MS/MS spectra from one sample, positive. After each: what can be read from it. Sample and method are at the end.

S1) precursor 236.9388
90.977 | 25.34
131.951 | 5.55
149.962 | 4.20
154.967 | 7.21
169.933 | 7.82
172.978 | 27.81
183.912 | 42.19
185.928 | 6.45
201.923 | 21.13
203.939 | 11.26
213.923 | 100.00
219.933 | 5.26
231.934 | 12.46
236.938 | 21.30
Reads as inorganic or metal-containing ion. (p = 0.80). Observed at 249 s.

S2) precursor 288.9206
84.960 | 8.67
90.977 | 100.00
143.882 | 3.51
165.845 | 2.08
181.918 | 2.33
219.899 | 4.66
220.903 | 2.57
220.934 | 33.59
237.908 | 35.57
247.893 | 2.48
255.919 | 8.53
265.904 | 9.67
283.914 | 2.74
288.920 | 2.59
Reads as inorganic or metal-containing ion. (p = 0.80). Observed at 262 s.

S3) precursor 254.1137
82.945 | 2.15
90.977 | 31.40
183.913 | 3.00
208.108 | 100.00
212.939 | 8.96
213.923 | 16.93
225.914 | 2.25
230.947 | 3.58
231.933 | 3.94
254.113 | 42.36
Tentative composition C11H16N3O4+. (p = 0.55). Observed at 287 s.
Peaks: 208.108: C10H14N3O2+ loss of CH2O2 | 254.113: C11H16N3O4+ precursor

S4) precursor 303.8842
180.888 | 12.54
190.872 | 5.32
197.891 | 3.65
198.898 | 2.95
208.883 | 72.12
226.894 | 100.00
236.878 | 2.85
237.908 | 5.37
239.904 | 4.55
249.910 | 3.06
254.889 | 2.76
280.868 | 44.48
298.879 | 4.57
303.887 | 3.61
Reads as inorganic or metal-containing ion. (p = 0.80). Observed at 246 s.

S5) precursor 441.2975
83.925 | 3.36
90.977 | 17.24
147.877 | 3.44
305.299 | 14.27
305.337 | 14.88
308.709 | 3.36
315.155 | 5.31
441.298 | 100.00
Tentative composition C26H42NaO4+. A better scan would help confirm this. Observed at 285 s.

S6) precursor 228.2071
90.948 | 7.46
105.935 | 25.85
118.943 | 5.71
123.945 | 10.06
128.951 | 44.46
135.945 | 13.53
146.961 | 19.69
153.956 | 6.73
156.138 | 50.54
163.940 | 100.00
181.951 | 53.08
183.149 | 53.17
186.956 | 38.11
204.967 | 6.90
Reads as inorganic or metal-containing ion. (p = 0.80). Observed at 269 s.

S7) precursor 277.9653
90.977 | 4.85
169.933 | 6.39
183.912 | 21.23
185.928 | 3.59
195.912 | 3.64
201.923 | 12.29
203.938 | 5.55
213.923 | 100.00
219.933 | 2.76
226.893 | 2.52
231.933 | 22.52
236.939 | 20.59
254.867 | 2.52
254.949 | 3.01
Reads as inorganic or metal-containing ion. (p = 0.80). Observed at 214 s.

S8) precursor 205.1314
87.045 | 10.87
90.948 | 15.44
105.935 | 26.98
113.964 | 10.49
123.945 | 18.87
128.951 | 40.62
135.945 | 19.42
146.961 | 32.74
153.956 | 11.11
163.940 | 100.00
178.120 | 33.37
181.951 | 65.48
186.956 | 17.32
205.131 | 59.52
Reads as inorganic or metal-containing ion. A better scan would help confirm this. (p = 0.78). Observed at 268 s.

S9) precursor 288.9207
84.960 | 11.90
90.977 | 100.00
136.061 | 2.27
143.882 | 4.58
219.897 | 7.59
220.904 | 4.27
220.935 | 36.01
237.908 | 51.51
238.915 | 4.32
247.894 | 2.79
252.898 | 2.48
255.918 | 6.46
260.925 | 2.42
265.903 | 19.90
Reads as inorganic or metal-containing ion. (p = 0.80). Observed at 211 s.

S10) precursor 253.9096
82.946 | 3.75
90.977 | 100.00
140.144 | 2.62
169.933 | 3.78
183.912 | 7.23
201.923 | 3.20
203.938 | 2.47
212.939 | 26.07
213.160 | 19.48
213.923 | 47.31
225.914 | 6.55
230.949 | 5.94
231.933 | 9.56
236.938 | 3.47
Reads as inorganic or metal-containing ion. (p = 0.80). Observed at 233 s.

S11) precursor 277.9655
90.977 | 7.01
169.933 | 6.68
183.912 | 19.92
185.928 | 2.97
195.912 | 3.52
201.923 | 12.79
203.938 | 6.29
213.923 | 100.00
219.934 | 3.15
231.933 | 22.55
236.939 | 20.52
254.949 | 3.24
Reads as inorganic or metal-containing ion. (p = 0.80). Observed at 306 s.

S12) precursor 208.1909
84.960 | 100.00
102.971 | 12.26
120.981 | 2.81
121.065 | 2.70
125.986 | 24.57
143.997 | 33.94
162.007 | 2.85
Tentative composition C10H26NO3+. This spectrum alone may not be enough to confirm it. Some main peaks are unassigned, so the spectrum may be mixed. Observed at 234 s.

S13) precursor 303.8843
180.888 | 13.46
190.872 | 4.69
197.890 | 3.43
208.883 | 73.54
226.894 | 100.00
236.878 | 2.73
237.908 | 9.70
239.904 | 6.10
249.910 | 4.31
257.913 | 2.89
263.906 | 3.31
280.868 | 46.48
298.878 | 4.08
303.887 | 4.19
Reads as inorganic or metal-containing ion. (p = 0.80). Observed at 307 s.

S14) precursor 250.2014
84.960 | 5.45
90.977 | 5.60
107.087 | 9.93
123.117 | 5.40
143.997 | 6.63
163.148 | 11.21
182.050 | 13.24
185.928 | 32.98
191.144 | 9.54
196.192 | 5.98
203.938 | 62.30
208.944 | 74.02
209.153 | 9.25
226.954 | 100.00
Reads as inorganic or metal-containing ion. (p = 0.80). Observed at 313 s.

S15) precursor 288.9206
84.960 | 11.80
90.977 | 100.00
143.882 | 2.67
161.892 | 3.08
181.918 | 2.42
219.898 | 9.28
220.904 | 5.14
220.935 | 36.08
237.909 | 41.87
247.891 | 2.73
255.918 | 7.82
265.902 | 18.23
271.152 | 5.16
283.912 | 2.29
Reads as inorganic or metal-containing ion. (p = 0.80). Observed at 242 s.

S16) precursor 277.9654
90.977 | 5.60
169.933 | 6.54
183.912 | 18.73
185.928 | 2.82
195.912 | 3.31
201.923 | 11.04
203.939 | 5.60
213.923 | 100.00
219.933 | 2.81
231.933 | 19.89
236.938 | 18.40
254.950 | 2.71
Reads as inorganic or metal-containing ion. (p = 0.80). Observed at 286 s.

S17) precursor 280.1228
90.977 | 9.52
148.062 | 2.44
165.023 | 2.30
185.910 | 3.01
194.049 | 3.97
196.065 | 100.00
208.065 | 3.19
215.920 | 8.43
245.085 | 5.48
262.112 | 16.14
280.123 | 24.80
Tentative composition C12H18N5OS+. (p = 0.67). Observed at 268 s.
Chance of each structure for C12H17N5OS [M+H]+: CSc1nc(N(C)CC=C(C)CO)c2[nH]cnc2n1 (in silico): 17% | none of these: 83%
Peaks: 196.065: C7H10N5S+ loss of C5H8O | 262.112: C12H16N5S+ loss of H2O | 280.123: C12H18N5OS+ precursor

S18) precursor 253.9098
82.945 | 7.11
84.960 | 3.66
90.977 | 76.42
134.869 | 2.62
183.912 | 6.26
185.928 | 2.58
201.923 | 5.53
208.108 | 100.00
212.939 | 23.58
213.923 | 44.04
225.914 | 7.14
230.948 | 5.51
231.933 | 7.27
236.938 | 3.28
Reads as inorganic or metal-containing ion. (p = 0.80). Observed at 291 s.

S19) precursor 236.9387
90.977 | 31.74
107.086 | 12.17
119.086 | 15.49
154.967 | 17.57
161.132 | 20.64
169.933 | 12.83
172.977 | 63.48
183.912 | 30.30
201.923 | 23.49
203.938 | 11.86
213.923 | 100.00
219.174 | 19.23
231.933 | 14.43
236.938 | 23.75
Reads as inorganic or metal-containing ion. (p = 0.80). Observed at 310 s.

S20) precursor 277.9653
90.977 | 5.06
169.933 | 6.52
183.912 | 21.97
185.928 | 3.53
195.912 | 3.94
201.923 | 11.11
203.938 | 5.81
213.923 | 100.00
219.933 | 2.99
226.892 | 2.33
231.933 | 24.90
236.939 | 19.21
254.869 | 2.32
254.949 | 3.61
Reads as inorganic or metal-containing ion. (p = 0.80). Observed at 239 s.

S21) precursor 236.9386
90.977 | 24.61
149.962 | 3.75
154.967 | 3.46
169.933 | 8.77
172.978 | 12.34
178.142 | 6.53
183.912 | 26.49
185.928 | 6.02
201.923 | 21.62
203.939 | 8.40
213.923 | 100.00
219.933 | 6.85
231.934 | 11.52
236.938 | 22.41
Reads as inorganic or metal-containing ion. (p = 0.80). Observed at 218 s.

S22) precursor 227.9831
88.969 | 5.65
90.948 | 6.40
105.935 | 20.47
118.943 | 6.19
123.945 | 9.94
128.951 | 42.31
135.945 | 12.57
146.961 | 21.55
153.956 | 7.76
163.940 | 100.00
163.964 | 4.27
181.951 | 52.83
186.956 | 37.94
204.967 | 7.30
Reads as inorganic or metal-containing ion. (p = 0.80). Observed at 265 s.

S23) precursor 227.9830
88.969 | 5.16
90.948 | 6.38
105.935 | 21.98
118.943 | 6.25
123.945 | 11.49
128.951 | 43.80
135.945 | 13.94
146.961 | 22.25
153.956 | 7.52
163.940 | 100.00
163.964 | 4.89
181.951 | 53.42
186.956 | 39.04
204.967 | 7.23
Reads as inorganic or metal-containing ion. (p = 0.80). Observed at 290 s.

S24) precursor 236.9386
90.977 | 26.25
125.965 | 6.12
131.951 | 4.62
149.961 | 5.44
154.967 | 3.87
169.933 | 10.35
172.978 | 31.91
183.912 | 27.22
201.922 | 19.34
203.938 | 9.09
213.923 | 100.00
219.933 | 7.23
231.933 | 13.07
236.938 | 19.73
Reads as inorganic or metal-containing ion. (p = 0.80). Observed at 269 s.

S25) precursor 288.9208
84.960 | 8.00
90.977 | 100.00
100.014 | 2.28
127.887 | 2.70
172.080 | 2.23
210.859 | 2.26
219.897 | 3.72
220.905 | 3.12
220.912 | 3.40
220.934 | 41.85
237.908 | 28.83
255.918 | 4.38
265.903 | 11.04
Reads as inorganic or metal-containing ion. (p = 0.80). Observed at 298 s.

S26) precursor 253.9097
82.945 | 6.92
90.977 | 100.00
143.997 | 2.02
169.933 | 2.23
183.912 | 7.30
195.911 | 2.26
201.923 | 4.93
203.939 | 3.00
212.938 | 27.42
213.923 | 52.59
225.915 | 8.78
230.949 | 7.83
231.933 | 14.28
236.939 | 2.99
Reads as inorganic or metal-containing ion. (p = 0.80). Observed at 259 s.

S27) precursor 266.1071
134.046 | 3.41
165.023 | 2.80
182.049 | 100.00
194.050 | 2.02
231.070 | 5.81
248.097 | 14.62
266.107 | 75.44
[M+H]+ of C11H15N5OS, probably CSc1nc(NCC=C(C)CO)c2[nH]cnc2n1. (p = 0.80). Observed at 226 s.
Chance of each structure for C11H15N5OS [M+H]+: CSc1nc(NCC=C(C)CO)c2[nH]cnc2n1: 80% | none of these: 20%
Peaks: 182.049: C6H8N5S+ from *Nc1nc(SC)nc2nc[nH]c12 | 231.070: C11H11N4S+ loss of H2O + NH3 | 248.097: C11H14N5S+ loss of H2O | 266.107: C11H16N5OS+ precursor

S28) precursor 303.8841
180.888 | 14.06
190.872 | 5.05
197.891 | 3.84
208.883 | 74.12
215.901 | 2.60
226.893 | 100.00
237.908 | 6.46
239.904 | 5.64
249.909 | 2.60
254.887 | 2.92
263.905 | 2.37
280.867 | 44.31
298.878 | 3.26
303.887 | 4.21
Reads as inorganic or metal-containing ion. (p = 0.80). Observed at 266 s.

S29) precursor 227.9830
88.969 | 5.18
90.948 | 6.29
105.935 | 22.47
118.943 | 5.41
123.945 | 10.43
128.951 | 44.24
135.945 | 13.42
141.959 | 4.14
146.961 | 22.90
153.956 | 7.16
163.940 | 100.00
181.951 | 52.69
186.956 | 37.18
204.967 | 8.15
Reads as inorganic or metal-containing ion. (p = 0.80). Observed at 234 s.

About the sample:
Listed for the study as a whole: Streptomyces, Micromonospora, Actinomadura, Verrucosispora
Instrument: Q Exactive
Method: Q Exactive, C18, positive mode
Time: 7 days
Medium: medium A1
Extract: ethyl acetate
Strain: PTE-070
Material: bacterial culture crude extract
Data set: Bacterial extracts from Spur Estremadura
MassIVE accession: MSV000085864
